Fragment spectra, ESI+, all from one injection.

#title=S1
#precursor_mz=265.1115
122.072(100.0) "C6H8N3+ loss of C6H9NOS"
121.980(30.0) "C4N3S+ loss of C8H17NO"
119.275(27.3)
122.884(27.0)
96.835(26.0)
66.721(25.9)
//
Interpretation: Tentative composition C12H17N4OS+. Estimated probability 0.81. RT = 6.1 min Collision energy 50.

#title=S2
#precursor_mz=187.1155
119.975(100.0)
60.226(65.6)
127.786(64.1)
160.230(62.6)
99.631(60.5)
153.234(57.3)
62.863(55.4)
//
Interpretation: Tentative composition C9H16NO3+. What was isolated is the M+1 isotope of that ion. The spectrum may be mixed. RT = 6.1 min Collision energy 50.

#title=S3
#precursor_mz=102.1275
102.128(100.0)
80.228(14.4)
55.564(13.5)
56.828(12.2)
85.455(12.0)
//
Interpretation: Composition C6H16N+; not identified further. This scan alone may not settle the call. RT = 6.1 min Collision energy 50.

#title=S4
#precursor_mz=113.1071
113.107(100.0) "C6H13N2+ precursor"
70.065(13.8) "C4H8N+ loss of C2H5N"
96.081(13.6) "C6H10N+ loss of NH3"
62.884(5.1)
43.948(5.0)
54.978(4.9)
56.891(4.4)
//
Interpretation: C6H13N2+; most likely C6H12N2 as [M+H]+. No structure assigned. Estimated probability 0.88. RT = 6.1 min Collision energy 50.

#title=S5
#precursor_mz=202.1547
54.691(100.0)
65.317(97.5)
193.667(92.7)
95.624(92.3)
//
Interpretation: Tentative composition C9H20N3O2+. This scan alone may not settle the call. Much of the strong signal is not assigned to this ion. RT = 6.1 min Collision energy 50.

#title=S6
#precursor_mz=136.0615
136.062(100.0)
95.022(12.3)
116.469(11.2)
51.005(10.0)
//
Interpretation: Composition C5H6N5+; not identified further. This scan alone may not settle the call. RT = 6.1 min Collision energy 50.

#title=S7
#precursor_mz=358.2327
241.155(100.0) "C12H21N2O3+ loss of C5H11NO2"
136.195(27.5)
341.543(26.5)
57.242(23.2)
266.667(21.8)
//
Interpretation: Tentative composition C17H32N3O5+. This scan alone may not settle the call. Estimated probability 0.87. RT = 6.1 min Collision energy 50.

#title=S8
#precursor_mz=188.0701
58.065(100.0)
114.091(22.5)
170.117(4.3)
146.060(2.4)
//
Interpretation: Composition C11H10NO2+; not identified further. The spectrum may be mixed. RT = 6.1 min Collision energy 50.

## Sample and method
Sample origin: Homo sapiens (uninfected)
Acquired on: Thermo Orbitrap Exploris 240
Time: 12 h
Treatment: vehicle (DMSO)
Material: red blood cells
Health: uninfected
Sample: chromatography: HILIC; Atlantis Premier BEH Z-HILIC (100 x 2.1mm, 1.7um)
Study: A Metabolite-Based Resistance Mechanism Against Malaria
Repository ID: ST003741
